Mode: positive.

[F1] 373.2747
121.1008: 57 (C9H13+) / 150.9661: 61 / 152.8623: 63 / 157.1014: 57 (C12H13+) / 177.0137: 61 / 180.1037: 106 / 192.9436: 74 / 197.1337: 61 (C15H17+ (loss of C9H20O3)) / 199.1483: 87 (C15H19+ (loss of C9H18O3)) / 201.1596: 59 / 227.1300: 65 / 227.1551: 63 / 230.9695: 57 / 243.1704: 101 / 243.9393: 61 / 245.1530: 188 (C16H21O2+ (loss of C8H16O)) / 254.2007: 93 / 274.0948: 80 / 300.1454: 82 / 309.9614: 80 / 313.9451: 61 / 329.9621: 59 / 336.2039: 59 / 338.9980: 144 / 339.1388: 61 / 339.2658: 74 / 345.2769: 59 (C23H37O2+ (loss of CO)) / 348.7743: 70 / 349.0034: 65 / 355.2624: 999 (C24H35O2+ (loss of H2O)) / 356.2667: 321 / 357.2780: 122 / 358.0128: 93 / 360.0164: 74 / 373.2717: 253 (C24H37O3+ precursor)
What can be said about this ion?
Likely formula C24H36O3 ([M+H]+, ion C24H37O3+). Confidence 0.77. RT = 4.8 min

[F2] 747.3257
125.0311: 55 / 142.9389: 59 / 163.1473: 55 (C12H19+) / 174.1001: 82 / 177.1138: 63 / 197.1114: 88 / 199.1069: 53 (C9H15N2O3+) / 204.0926: 67 / 296.9606: 55 / 298.1154: 82 / 299.1024: 53 (C16H15N2O4+) / 299.1397: 999 (C17H19N2O3+) / 300.1552: 90 (C13H22N3O5+) / 300.7560: 59 / 301.1453: 57 / 309.9531: 63 / 401.3647: 53 / 461.1255: 84 (C26H21O8+) / 461.1907: 521 / 462.1972: 153 (C20H32NO11+) / 463.1983: 59 / 472.1281: 53 / 486.3015: 67 / 526.1801: 67 (C26H28N3O9+) / 532.2261: 71 (C26H34N3O9+) / 544.5022: 59 / 570.2666: 65 / 584.1494: 61 / 585.2673: 65 / 586.2971: 92 / 631.9820: 55 / 649.6157: 76 / 686.3045: 71 (C38H44N3O9+ (loss of CH3NO2)) / 687.6547: 72 / 705.8334: 59 / 731.4397: 82
Which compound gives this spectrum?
Tentative composition C39H47N4O11+. This scan alone may not settle the call. Confidence 0.72. RT = 4.8 min.
Possible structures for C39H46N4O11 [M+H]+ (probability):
  C=CC1=C(C)C(=Cc2[nH]c(Cc3[nH]c(C=C4NC(=O)C(C)=C4C=C)c(C)c3CCC(=O)OCC3OC(O)C(O)C(O)C3O)c(CCC(=O)O)c2C)NC1=O 0.25
  C=CC1=C(C)C(=Cc2[nH]c(Cc3[nH]c(C=C4NC(=O)C(C)=C4C=C)c(C)c3CCC(=O)O)c(CCC(=O)OC3OC(CO)C(O)C(O)C3O)c2C)NC1=O 0.13
  other 0.62

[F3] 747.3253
96.0535: 47 / 133.0837: 56 / 145.0497: 47 / 158.1086: 57 / 184.0687: 66 / 211.1229: 57 (C14H15N2+) / 213.1383: 75 (C14H17N2+) / 220.9303: 54 / 226.1025: 50 (C6H16N3O6+) / 238.1083: 47 (C12H16NO4+) / 263.1538: 47 (C18H19N2+) / 271.1521: 74 / 299.1383: 999 (C17H19N2O3+) / 300.1436: 379 / 301.1185: 47 (C16H17N2O4+) / 301.1469: 52 / 348.9683: 61 / 362.0724: 91 / 363.1233: 59 / 429.2303: 54 / 443.1874: 59 / 461.1917: 513 / 462.1999: 154 / 466.2511: 50 / 537.8254: 52 / 540.0037: 57 / 556.7396: 74 / 583.9661: 82 / 585.2407: 68 / 585.2857: 127 / 586.4478: 47 / 587.2914: 59 / 677.0693: 66 / 681.2207: 77 / 705.9781: 74 / 740.9164: 54
What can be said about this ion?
Tentative composition C39H47N4O11+. This scan alone may not settle the call. Confidence 0.72. RT = 4.8 min.
Possible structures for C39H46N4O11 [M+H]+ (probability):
  C=CC1=C(C)C(=Cc2[nH]c(Cc3[nH]c(C=C4NC(=O)C(C)=C4C=C)c(C)c3CCC(=O)OCC3OC(O)C(O)C(O)C3O)c(CCC(=O)O)c2C)NC1=O 0.25
  C=CC1=C(C)C(=Cc2[nH]c(Cc3[nH]c(C=C4NC(=O)C(C)=C4C=C)c(C)c3CCC(=O)O)c(CCC(=O)OC3OC(CO)C(O)C(O)C3O)c2C)NC1=O 0.13
  other 0.62

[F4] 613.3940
127.1102: 51 / 135.1152: 31 / 141.0177: 130 (C6H5O4+) / 147.1183: 36 / 159.0269: 42 / 189.1634: 39 / 215.1822: 65 / 257.2205: 33 / 355.3374: 56 (C26H43+) / 365.3237: 222 / 366.3191: 36 / 367.3328: 34 / 383.3317: 999 (C27H43O+) / 384.3369: 280 / 401.3440: 177 (C27H45O2+) / 402.3470: 83 / 559.3597: 78 (C33H51O7+ (loss of 3 H2O)) / 560.3608: 42 / 577.3731: 193 (C33H53O8+ (loss of 2 H2O)) / 578.3781: 66 / 595.3862: 67 (C33H55O9+ (loss of H2O))
What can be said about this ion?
[M+H]+ of C33H56O10; a weak lead is cholestane-3,7,12,25-tetrol-3-glucuronide, CC(CCCC(C)(C)O)C1CCC2C3C(O)CC4CC(OC5OC(C(=O)O)C(O)C(O)C5O)CCC4(C)C3CC(O)C12C or something close to it. Class: Steroids and steroid derivatives. Confidence 0.51. RT = 4.8 min.
Possible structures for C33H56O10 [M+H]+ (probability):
  cholestane-3,7,12,25-tetrol-3-glucuronide, CC(CCCC(C)(C)O)C1CCC2C3C(O)CC4CC(OC5OC(C(=O)O)C(O)C(O)C5O)CCC4(C)C3CC(O)C12C 0.20
  other 0.80

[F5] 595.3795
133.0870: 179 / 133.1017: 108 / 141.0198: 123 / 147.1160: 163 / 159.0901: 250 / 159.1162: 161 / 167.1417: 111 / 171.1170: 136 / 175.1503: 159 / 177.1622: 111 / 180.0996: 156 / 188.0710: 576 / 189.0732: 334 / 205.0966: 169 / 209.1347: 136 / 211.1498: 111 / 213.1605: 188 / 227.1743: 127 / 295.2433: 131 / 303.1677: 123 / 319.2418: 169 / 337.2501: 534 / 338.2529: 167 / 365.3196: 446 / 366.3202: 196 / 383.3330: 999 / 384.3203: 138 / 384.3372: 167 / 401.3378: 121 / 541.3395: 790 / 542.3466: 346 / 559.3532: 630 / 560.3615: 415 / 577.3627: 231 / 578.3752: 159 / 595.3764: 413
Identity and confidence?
Ion formula C33H55O9+; adduct and structure open. This scan alone may not settle the call. RT = 4.8 min

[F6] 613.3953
127.1110: 33 / 141.0193: 109 (C6H5O4+) / 159.0290: 66 (C6H7O5+) / 175.1481: 52 (C13H19+) / 177.0367: 38 / 177.1634: 46 (C13H21+) / 187.1487: 54 (C14H19+) / 201.1652: 40 (C15H21+) / 215.1808: 39 / 227.1826: 34 / 355.3425: 62 / 365.3217: 275 / 366.3202: 91 / 383.3315: 999 (C27H43O+) / 384.3360: 261 / 385.3454: 47 (C27H45O+) / 399.3290: 35 / 401.3402: 204 (C27H45O2+) / 402.3506: 32 / 511.2044: 43 / 559.3648: 100 (C33H51O7+ (loss of 3 H2O)) / 560.3644: 66 / 577.3711: 171 (C33H53O8+ (loss of 2 H2O)) / 578.3775: 43 / 595.3867: 49 (C33H55O9+ (loss of H2O))
What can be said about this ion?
[M+H]+ of C33H56O10; a weak lead is cholestane-3,7,12,25-tetrol-3-glucuronide, CC(CCCC(C)(C)O)C1CCC2C3C(O)CC4CC(OC5OC(C(=O)O)C(O)C(O)C5O)CCC4(C)C3CC(O)C12C or something close to it. Class: Steroids and steroid derivatives. Confidence 0.51. RT = 4.8 min.
Possible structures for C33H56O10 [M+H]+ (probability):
  cholestane-3,7,12,25-tetrol-3-glucuronide, CC(CCCC(C)(C)O)C1CCC2C3C(O)CC4CC(OC5OC(C(=O)O)C(O)C(O)C5O)CCC4(C)C3CC(O)C12C 0.20
  other 0.80

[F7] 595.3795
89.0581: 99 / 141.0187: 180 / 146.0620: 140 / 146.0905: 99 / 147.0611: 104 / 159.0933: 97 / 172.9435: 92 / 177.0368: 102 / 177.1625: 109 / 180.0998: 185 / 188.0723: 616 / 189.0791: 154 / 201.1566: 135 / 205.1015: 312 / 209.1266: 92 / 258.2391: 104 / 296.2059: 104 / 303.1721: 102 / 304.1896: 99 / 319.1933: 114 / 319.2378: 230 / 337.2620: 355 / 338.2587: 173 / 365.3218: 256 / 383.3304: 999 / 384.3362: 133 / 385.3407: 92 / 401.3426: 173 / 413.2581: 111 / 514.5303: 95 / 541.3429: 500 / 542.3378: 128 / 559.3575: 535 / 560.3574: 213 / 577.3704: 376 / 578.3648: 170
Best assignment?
Tentative composition C33H55O9+. This scan alone may not settle the call. RT = 4.8 min

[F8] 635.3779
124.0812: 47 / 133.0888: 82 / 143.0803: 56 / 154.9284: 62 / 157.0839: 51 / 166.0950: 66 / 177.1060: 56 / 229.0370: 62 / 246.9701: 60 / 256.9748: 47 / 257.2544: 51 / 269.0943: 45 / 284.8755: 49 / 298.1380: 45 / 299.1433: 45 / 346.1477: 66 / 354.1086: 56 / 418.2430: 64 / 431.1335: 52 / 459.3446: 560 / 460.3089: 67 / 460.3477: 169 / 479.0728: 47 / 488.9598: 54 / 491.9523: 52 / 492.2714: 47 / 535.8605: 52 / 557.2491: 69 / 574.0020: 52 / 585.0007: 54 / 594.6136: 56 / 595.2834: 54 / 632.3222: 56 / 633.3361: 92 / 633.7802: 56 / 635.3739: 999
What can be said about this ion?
Tentative composition C33H56NaO10+. This scan alone may not settle the call. RT = 4.8 min

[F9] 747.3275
147.1070: 32 / 161.1362: 40 / 226.1010: 69 / 232.9612: 31 / 255.1505: 35 / 264.1349: 44 (C13H18N3O3+) / 266.8319: 55 / 271.1479: 63 / 299.1399: 999 (C17H19N2O3+) / 300.1399: 180 / 316.9236: 42 / 346.1941: 33 / 346.2537: 35 / 457.7993: 31 / 461.0951: 52 / 461.1980: 282 / 462.1967: 73 (C20H32NO11+) / 476.9398: 37 / 585.2820: 77 / 622.0323: 39 / 660.9232: 37 / 682.9910: 40 / 727.2867: 35
What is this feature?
Tentative composition C39H47N4O11+. This scan alone may not settle the call. Confidence 0.70. RT = 4.9 min.
Possible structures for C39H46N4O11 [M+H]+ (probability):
  C=CC1=C(C)C(=Cc2[nH]c(Cc3[nH]c(C=C4NC(=O)C(C)=C4C=C)c(C)c3CCC(=O)OCC3OC(O)C(O)C(O)C3O)c(CCC(=O)O)c2C)NC1=O 0.25
  C=CC1=C(C)C(=Cc2[nH]c(Cc3[nH]c(C=C4NC(=O)C(C)=C4C=C)c(C)c3CCC(=O)O)c(CCC(=O)OC3OC(CO)C(O)C(O)C3O)c2C)NC1=O 0.05
  other 0.70

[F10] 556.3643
99.9883: 52 / 119.0877: 57 / 120.0811: 324 (C8H10N+) / 121.0851: 64 / 131.0851: 62 (C10H11+) / 144.0791: 56 / 166.0877: 308 (C9H12NO2+) / 167.0875: 96 / 175.1488: 54 (C13H19+) / 199.1507: 87 / 209.1330: 273 (C16H17+) / 213.1652: 134 (C16H21+) / 221.1458: 67 / 227.1451: 85 (C16H19O+) / 227.1760: 58 / 230.1657: 60 / 248.1302: 119 (C14H18NO3+) / 293.2259: 57 (C22H29+) / 319.2465: 163 (C17H35O5+) / 320.2528: 61 / 337.2558: 407 (C17H37O6+) / 338.2454: 91 / 339.2594: 58 / 355.2768: 56 / 381.0098: 56 / 502.2759: 91 / 502.3336: 999 (C33H44NO3+ (loss of 3 H2O)) / 503.3335: 586 (C30H47O6+ (loss of C3H3N)) / 504.3087: 75 (C32H42NO4+ (loss of CH8O2)) / 504.3420: 134 / 520.2833: 73 / 520.3461: 779 (C33H46NO4+ (loss of 2 H2O)) / 521.3470: 305 / 538.3513: 191 (C33H48NO5+ (loss of H2O)) / 539.3556: 171 / 556.3652: 219 (C33H50NO6+ precursor)
What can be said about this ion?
[M+H]+ of C33H49NO6; probably Phe-CA, CC(CCC(=O)NC(Cc1ccccc1)C(=O)O)C1CCC2C3C(O)CC4CC(O)CCC4(C)C3CC(O)C12C or a near isomer. This scan alone may not settle the call. Confidence 0.76. RT = 4.9 min.
Possible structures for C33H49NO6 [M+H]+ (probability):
  Phe-CA, CC(CCC(=O)NC(Cc1ccccc1)C(=O)O)C1CCC2C3C(O)CC4CC(O)CCC4(C)C3CC(O)C12C 0.14
  other 0.86

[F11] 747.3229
166.0845: 52 / 168.0594: 39 / 177.1063: 35 / 226.1145: 35 / 228.1233: 45 (C11H18NO4+) / 238.1178: 43 (C11H16N3O3+) / 241.1289: 60 / 257.1063: 35 / 257.1279: 33 / 271.1435: 103 (C16H19N2O2+) / 275.0271: 33 / 287.1363: 49 / 292.1023: 35 / 299.0947: 41 / 299.1385: 999 (C17H19N2O3+) / 300.1390: 156 / 344.9550: 35 / 370.6997: 50 / 373.9737: 34 / 389.2164: 33 / 457.1498: 34 / 461.1945: 413 / 462.1969: 128 / 463.2086: 58 / 503.5320: 34 / 583.2499: 37 / 585.2663: 121 / 586.2753: 35 / 587.0659: 37 / 619.8678: 35 / 644.0936: 38 / 653.2434: 35 / 667.0243: 34 / 699.8090: 34 / 725.0059: 39 / 745.3239: 50
Which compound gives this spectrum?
Tentative composition C39H47N4O11+. Confidence 0.58. RT = 4.9 min.
Possible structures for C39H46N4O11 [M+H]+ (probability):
  C=CC1=C(C)C(=Cc2[nH]c(Cc3[nH]c(C=C4NC(=O)C(C)=C4C=C)c(C)c3CCC(=O)OCC3OC(O)C(O)C(O)C3O)c(CCC(=O)O)c2C)NC1=O 0.39
  C=CC1=C(C)C(=Cc2[nH]c(Cc3[nH]c(C=C4NC(=O)C(C)=C4C=C)c(C)c3CCC(=O)O)c(CCC(=O)OC3OC(CO)C(O)C(O)C3O)c2C)NC1=O 0.05
  other 0.56

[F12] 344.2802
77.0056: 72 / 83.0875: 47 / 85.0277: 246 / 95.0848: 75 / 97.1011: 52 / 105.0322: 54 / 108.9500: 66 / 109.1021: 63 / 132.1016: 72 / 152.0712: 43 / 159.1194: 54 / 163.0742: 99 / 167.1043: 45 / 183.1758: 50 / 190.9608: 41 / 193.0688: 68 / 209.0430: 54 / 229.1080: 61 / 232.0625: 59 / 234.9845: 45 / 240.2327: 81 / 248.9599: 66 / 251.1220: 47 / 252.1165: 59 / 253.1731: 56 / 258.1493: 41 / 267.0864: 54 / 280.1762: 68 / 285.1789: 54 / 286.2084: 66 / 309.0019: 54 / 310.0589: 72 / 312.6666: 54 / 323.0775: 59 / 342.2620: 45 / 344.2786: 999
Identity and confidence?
Tentative composition C19H38NO4+. RT = 4.9 min

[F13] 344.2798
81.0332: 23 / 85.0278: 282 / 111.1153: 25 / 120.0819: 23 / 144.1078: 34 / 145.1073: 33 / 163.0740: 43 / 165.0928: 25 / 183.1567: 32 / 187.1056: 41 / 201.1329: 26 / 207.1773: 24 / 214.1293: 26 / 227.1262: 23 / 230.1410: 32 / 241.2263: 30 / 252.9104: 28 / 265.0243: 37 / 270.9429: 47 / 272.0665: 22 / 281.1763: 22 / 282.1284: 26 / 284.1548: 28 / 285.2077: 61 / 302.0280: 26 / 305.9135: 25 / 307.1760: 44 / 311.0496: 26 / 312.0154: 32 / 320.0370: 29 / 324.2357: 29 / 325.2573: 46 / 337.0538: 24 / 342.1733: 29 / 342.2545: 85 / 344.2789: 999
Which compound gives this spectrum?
Tentative composition C19H38NO4+. RT = 4.9 min

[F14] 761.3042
162.0953: 53 / 179.0631: 46 / 183.0589: 53 / 210.0874: 53 (C9H12N3O3+) / 219.0688: 48 / 225.1058: 72 / 239.1182: 55 (C15H15N2O+) / 243.1368: 50 (C16H19O2+) / 253.1381: 53 (C9H21N2O6+) / 271.1422: 74 / 281.0089: 51 / 299.1371: 695 / 300.1407: 101 / 309.1291: 58 / 319.9161: 46 / 324.1540: 50 (C15H22N3O5+) / 395.1598: 55 / 415.7035: 46 / 457.1619: 85 / 460.1614: 57 (C23H26NO9+) / 475.1304: 62 / 475.1721: 999 / 476.1843: 85 / 477.1761: 90 / 496.2163: 50 / 498.5702: 53 / 562.6505: 44 / 572.6920: 50 / 583.2710: 50 / 586.2687: 55 / 609.0082: 58 / 639.9921: 46 / 679.0640: 46 / 687.2308: 46 (C35H35N4O11+ (loss of C4H10O)) / 736.0312: 78 / 761.3143: 87
Annotation?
Tentative composition C39H45N4O12+. Class: Tetrapyrroles and derivatives. Confidence 0.56. RT = 4.9 min.
Possible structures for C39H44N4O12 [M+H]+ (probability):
  Bilirubin glucuronide, C=CC1=C(C)C(=Cc2[nH]c(Cc3[nH]c(C=C4NC(=O)C(C)=C4C=C)c(C)c3CCC(=O)O)c(CCC(=O)OC3OC(C(=O)O)C(O)C(O)C3O)c2C)NC1=O 0.30
  mono(glucosyluronic acid)bilirubin, C=CC1=C(C)C(=Cc2[nH]c(Cc3[nH]c(C=C4NC(=O)C(C)=C4C=C)c(C)c3CCC(=O)OC3OC(C(=O)O)C(O)C(O)C3O)c(CCC(=O)O)c2C)NC1=O 0.07
  C=CC1=C(C)C(=Cc2[nH]c(Cc3[nH]c(C=C4NC(=O)C(C)=C4C=C)c(C)c3CCC(=O)O)c(CCC(=O)OC3C(O)OC(C(=O)O)C(O)C3O)c2C)NC1=O 0.03
  other 0.60

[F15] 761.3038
126.9541: 56 / 135.1525: 69 / 189.0492: 47 (C6H9N2O5+) / 211.1203: 42 / 213.0871: 42 (C9H13N2O4+) / 236.9810: 65 / 238.1271: 44 / 241.1357: 111 (C15H17N2O+) / 261.1648: 52 (C20H21+) / 266.1064: 69 / 271.1407: 128 / 283.1600: 51 (C9H23N4O6+) / 299.1400: 999 (C17H19N2O3+) / 300.1353: 105 (C16H18N3O3+) / 304.1760: 72 (C14H26NO6+) / 332.6868: 42 / 341.1514: 62 / 370.9212: 57 / 372.2881: 56 / 378.0225: 52 / 461.2236: 59 / 463.5294: 44 / 475.1726: 775 / 476.1747: 304 / 536.6800: 62 / 583.2611: 100 / 584.2658: 69 / 612.3376: 47 / 613.0645: 46 / 640.0123: 56 / 686.0731: 47 / 709.0759: 44 / 712.5947: 52 / 743.6132: 56 / 759.2828: 78 / 761.3104: 72 (C39H45N4O12+ precursor)
Annotation?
Likely formula C39H44N4O12 ([M+H]+, ion C39H45N4O12+). Class: Tetrapyrroles and derivatives. This scan alone may not settle the call. Confidence 0.71. RT = 4.9 min.
Possible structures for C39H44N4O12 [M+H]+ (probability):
  Bilirubin glucuronide, C=CC1=C(C)C(=Cc2[nH]c(Cc3[nH]c(C=C4NC(=O)C(C)=C4C=C)c(C)c3CCC(=O)O)c(CCC(=O)OC3OC(C(=O)O)C(O)C(O)C3O)c2C)NC1=O 0.17
  mono(glucosyluronic acid)bilirubin, C=CC1=C(C)C(=Cc2[nH]c(Cc3[nH]c(C=C4NC(=O)C(C)=C4C=C)c(C)c3CCC(=O)OC3OC(C(=O)O)C(O)C(O)C3O)c(CCC(=O)O)c2C)NC1=O 0.10
  C=CC1=C(C)C(=Cc2[nH]c(Cc3[nH]c(C=C4NC(=O)C(C)=C4C=C)c(C)c3CCC(=O)O)c(CCC(=O)OC3C(O)OC(C(=O)O)C(O)C3O)c2C)NC1=O 0.03
  C=CC1=C(C)C(=CC2=NC(Cc3[nH]c(C=C4NC(=O)C(C)=C4C=C)c(C)c3CCC(=O)OC3OC(C(=O)O)C(O)C(O)C3O)C(CCC(=O)O)=C2C)NC1=O 0.03
  other 0.67

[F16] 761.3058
133.9626: 47 / 177.0495: 62 (C5H9N2O5+) / 177.1144: 45 (C9H13N4+) / 184.0745: 116 / 189.1603: 45 (C9H21N2O2+) / 213.1123: 55 / 241.1350: 130 (C15H17N2O+) / 242.1410: 45 / 285.1232: 45 (C16H17N2O3+) / 297.1176: 92 / 299.1404: 999 / 300.1446: 200 / 304.1814: 60 (C20H22N3+) / 336.1562: 47 (C16H22N3O5+) / 367.4077: 54 / 372.1948: 45 / 404.0965: 48 / 422.7968: 50 / 431.1986: 50 / 460.1980: 45 / 464.2172: 69 (C26H30N3O5+) / 473.8394: 47 / 475.1006: 137 / 475.1720: 728 / 476.1813: 230 (C26H26N3O6+) / 526.0312: 60 / 583.2477: 59 / 585.2731: 47 / 591.0151: 55 / 629.1418: 86 / 640.2620: 62 (C36H38N3O8+ (loss of C3H7NO4)) / 648.2627: 45 / 669.9847: 55 / 703.5041: 62 / 705.5720: 64 / 761.2967: 130 (C39H45N4O12+ precursor)
Best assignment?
Tentative composition C39H45N4O12+. Confidence 0.56. RT = 5.0 min.
Possible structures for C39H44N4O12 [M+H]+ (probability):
  Bilirubin glucuronide, C=CC1=C(C)C(=Cc2[nH]c(Cc3[nH]c(C=C4NC(=O)C(C)=C4C=C)c(C)c3CCC(=O)O)c(CCC(=O)OC3OC(C(=O)O)C(O)C(O)C3O)c2C)NC1=O 0.27
  mono(glucosyluronic acid)bilirubin, C=CC1=C(C)C(=Cc2[nH]c(Cc3[nH]c(C=C4NC(=O)C(C)=C4C=C)c(C)c3CCC(=O)OC3OC(C(=O)O)C(O)C(O)C3O)c(CCC(=O)O)c2C)NC1=O 0.10
  C=CC1=C(C)C(=Cc2[nH]c(Cc3[nH]c(C=C4NC(=O)C(C)=C4C=C)c(C)c3CCC(=O)O)c(CCC(=O)OC3C(O)OC(C(=O)O)C(O)C3O)c2C)NC1=O 0.04
  C=CC1=C(C)C(=Cc2[nH]c(Cc3[nH]c(C=C4NC(=O)C(C)=C4C=C)c(C)c3CCC(=O)OC3C(O)C(O)OC(C(=O)O)C3O)c(CCC(=O)O)c2C)NC1=O 0.03
  other 0.56

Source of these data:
Organism or sample type: Homo sapiens
Acquired on: impact
Sample: clinical group: healthy; extract: ethanol-water (9:1); method: C18 reverse phase, ESI positive, Maxis Impact HD; material: feces; time: day 6
Project: Malawi Legume Study
